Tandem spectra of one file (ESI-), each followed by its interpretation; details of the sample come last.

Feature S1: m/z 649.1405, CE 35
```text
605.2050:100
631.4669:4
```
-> Ion formula probably C29H29O17-. This scan alone may not settle the call. Some main peaks are unassigned, so the spectrum may be mixed. RT 3582 s.

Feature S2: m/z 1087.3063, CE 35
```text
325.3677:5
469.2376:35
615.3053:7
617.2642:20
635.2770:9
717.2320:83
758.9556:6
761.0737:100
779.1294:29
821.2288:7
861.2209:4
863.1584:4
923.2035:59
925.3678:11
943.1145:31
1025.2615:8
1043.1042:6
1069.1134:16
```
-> Ion formula probably C54H55O24-. This scan alone may not settle the call. RT 3638 s.

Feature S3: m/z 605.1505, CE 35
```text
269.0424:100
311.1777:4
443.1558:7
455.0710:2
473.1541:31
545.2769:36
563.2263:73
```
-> Ion formula probably C28H29O15-. This scan alone may not settle the call. Some main peaks are unassigned, so the spectrum may be mixed. RT 3534 s.

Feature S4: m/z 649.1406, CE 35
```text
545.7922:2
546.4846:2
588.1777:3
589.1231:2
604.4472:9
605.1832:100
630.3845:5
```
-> Ion formula probably C29H29O17-. This scan alone may not settle the call. Some main peaks are unassigned, so the spectrum may be mixed. RT 3585 s.

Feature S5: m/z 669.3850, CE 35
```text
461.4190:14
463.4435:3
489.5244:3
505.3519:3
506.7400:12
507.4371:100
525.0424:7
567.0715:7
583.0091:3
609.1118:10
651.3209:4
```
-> Composition C35H57O12-; not identified further. This scan alone may not settle the call. Some main peaks are unassigned, so the spectrum may be mixed. RT 3555 s.

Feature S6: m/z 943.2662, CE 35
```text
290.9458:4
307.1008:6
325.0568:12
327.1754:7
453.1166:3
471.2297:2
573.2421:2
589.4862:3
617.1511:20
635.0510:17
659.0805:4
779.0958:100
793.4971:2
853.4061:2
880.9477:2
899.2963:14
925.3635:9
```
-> Ion formula probably C48H47O20-. This scan alone may not settle the call. Some main peaks are unassigned, so the spectrum may be mixed. RT 3635 s.

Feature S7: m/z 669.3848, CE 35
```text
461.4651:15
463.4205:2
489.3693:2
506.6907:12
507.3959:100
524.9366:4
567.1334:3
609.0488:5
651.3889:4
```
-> Composition C35H57O12-; not identified further. This scan alone may not settle the call. Some main peaks are unassigned, so the spectrum may be mixed. RT 3552 s.

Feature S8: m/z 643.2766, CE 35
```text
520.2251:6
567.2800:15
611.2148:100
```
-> Ion formula probably C35H39N4O8-. This scan alone may not settle the call. Some main peaks are unassigned, so the spectrum may be mixed. RT 3637 s.

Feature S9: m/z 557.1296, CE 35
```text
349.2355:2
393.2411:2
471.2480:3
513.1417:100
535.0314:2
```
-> Tentative formulas, best first: C27H25O13- (score 0.72, explains 54%). If right, neutral C27H26O13, [M-H]-. Mass differences fit CO2 to 513.1417. RT 3563 s.

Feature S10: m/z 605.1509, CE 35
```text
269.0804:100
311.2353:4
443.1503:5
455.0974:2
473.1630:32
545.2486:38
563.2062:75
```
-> Composition C28H29O15-; not identified further. This scan alone may not settle the call. Some main peaks are unassigned, so the spectrum may be mixed. RT 3556 s.

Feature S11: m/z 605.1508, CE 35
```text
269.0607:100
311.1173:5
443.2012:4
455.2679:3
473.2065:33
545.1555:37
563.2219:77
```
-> Composition C28H29O15-; not identified further. This scan alone may not settle the call. RT 3599 s.

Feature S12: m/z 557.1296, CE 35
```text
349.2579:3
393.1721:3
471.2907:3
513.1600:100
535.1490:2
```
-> Tentative formulas, best first: C28H29O8S2- (score 0.19, explains 62%). RT 3561 s.

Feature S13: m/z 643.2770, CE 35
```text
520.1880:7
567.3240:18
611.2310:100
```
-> Ion formula probably C35H39N4O8-. This scan alone may not settle the call. RT 3635 s.

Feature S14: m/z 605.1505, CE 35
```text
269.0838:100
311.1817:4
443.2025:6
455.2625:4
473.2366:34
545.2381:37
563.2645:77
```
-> Ion formula probably C28H29O15-. Some main peaks are unassigned, so the spectrum may be mixed. RT 3625 s.

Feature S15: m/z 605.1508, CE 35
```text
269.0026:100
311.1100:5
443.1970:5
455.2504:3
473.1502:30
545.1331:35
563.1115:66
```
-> Composition C28H29O15-; not identified further. This scan alone may not settle the call. Some main peaks are unassigned, so the spectrum may be mixed. RT 3596 s.

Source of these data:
Listed for the study as a whole: Petroselinum crispum, blank sample
Mass spectrometer: LTQ-FT (Thermo Fisher Scientific)
Sample metadata: treatment: greenhouse grown; organism: Petroselinum crispum; tissue: shoot; cultivar: Paramount
Dataset: LC-MS analysis of parsley
